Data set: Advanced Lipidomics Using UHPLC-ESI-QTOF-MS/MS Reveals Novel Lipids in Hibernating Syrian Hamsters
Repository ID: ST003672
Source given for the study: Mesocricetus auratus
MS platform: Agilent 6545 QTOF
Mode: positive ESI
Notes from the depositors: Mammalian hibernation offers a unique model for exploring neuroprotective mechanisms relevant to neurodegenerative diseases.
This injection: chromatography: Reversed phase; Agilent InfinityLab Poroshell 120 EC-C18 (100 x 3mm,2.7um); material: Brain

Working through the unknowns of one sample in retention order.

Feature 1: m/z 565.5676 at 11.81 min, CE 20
'120.996': 999 / '134.090': 797 / '299.307': 765 (C18H39N2O+) / '565.570': 726 (C36H73N2O2+ (precursor)) / '59.060': 651 (C2H7N2+) / '310.309': 645 (C20H40NO+) / '281.292': 610 (C18H37N2+) / '282.279': 409 (C18H36NO+) / '44.049': 356 (C2H6N+) / '327.342': 353
Assignment: Best ion formula, uncertain: C36H73N2O2+. This spectrum alone may not be enough to confirm it. Estimated probability 0.83.
Structure candidates for C36H72N2O2 [M+H]+, most likely first: N-[2-(hexadecanoylamino)ethyl]octadecanamide, CCCCCCCCCCCCCCCCCC(=O)NCCNC(=O)CCCCCCCCCCCCCCC (0.11); CCCCCCCCCCCCCCCC(=O)NCCN(CC)C(=O)CCCCCCCCCCCCCCC (in silico) (0.05); not listed (0.84)

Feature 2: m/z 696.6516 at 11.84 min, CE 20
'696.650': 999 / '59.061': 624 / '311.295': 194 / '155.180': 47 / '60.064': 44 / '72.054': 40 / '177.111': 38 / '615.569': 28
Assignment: Fragments with one fitting formula: 155.180 C11H23+, 59.061 C2H7N2+.

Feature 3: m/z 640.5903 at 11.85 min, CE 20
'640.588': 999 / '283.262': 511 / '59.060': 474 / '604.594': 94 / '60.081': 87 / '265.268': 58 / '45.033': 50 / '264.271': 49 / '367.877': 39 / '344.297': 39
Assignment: Fragments with one fitting formula: 60.081 C3H10N+, 59.060 C2H7N2+, 45.033 C2H5O+.

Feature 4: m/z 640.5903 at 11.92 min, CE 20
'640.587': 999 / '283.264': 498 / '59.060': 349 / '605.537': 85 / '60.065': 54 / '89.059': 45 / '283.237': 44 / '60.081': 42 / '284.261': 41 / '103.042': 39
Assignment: Fragments with one fitting formula: 89.059 C4H9O2+, 60.081 C3H10N+, 59.060 C2H7N2+.

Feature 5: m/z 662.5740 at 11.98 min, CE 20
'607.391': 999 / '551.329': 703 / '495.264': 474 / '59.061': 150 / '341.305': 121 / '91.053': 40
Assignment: The ion is C41H76NO5+. Some main peaks are unassigned, so the spectrum may be mixed.

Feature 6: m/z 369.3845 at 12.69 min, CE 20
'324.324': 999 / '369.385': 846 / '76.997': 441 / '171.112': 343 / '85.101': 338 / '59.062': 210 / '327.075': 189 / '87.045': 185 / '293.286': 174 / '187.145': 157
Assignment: Best ion formula, uncertain: C23H49N2O+.

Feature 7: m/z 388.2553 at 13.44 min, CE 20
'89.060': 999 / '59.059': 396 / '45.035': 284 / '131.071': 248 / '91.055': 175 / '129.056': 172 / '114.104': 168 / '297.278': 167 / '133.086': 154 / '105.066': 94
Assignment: Fragments with one fitting formula: 89.060 C4H9O2+, 59.059 C2H7N2+.

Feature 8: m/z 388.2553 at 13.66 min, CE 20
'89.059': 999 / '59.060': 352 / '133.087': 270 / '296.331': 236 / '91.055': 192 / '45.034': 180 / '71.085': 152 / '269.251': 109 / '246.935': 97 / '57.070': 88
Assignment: Fragments with one fitting formula: 89.059 C4H9O2+, 71.085 C5H11+, 59.060 C2H7N2+, 57.070 C4H9+, 45.034 C2H5O+. The spectrum may be mixed.

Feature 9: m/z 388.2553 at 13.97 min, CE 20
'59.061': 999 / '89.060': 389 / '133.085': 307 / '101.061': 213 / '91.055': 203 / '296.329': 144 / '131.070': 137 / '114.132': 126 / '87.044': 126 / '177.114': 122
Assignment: Best ion formula, uncertain: C16H38NO9+. This spectrum alone may not be enough to confirm it. The spectrum may be mixed.

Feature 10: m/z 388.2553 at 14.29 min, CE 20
'59.061': 999 / '133.085': 709 (C6H13O3+) / '58.066': 586 / '89.060': 470 (C4H9O2+) / '111.042': 401 (C6H7O2+) / '269.245': 264 / '41.038': 233 (C3H5+) / '129.056': 226 / '45.032': 201 (C2H5O+) / '303.082': 97
Assignment: Best ion formula, uncertain: C16H38NO9+. This scan alone may not settle the call. Estimated probability 0.69. The spectrum may be mixed.

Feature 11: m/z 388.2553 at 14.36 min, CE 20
'45.035': 999 (C2H5O+) / '89.060': 728 (C4H9O2+) / '59.061': 636 / '133.085': 627 (C6H13O3+) / '296.331': 610 / '87.044': 288 (C4H7O2+) / '73.066': 221 (C4H9O+) / '58.067': 218 / '188.962': 186 / '129.055': 157 (C6H9O3+)
Assignment: Best ion formula, uncertain: C16H38NO9+. Estimated probability 0.70.

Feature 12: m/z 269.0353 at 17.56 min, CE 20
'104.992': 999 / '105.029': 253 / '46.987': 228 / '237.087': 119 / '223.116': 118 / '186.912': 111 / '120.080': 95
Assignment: Formula candidates: C8H11ClFN2O5+ (55% of fragment height). The spectrum may be mixed.

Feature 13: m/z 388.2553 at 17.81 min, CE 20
'89.060': 999 (C4H9O2+ (piece *CCOCCO)) / '59.062': 541 / '45.033': 413 (C2H5O+) / '101.061': 194 (C5H9O2+) / '210.123': 148 / '327.201': 128 (C14H31O8+ (piece *OCCOCCOCCOCCOCCOCCOCCO)) / '43.056': 118 (C3H7+) / '211.070': 110 / '216.125': 103 / '164.029': 94
Assignment: Likely Octaethylene glycol, OCCOCCOCCOCCOCCOCCOCCOCCO (C16H34O9, [M+NH4]+). Estimated probability 0.83. The spectrum may be mixed.

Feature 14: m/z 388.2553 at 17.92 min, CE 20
'59.061': 999 / '89.060': 606 (C4H9O2+) / '133.088': 381 / '45.034': 342 (C2H5O+) / '177.112': 260 (C8H17O4+) / '327.194': 237 / '71.084': 188 (C5H11+) / '129.053': 187 (C6H9O3+) / '132.099': 176 / '58.067': 175
Assignment: Best ion formula, uncertain: C16H38NO9+. This spectrum alone may not be enough to confirm it. Estimated probability 0.54. The spectrum may be mixed.
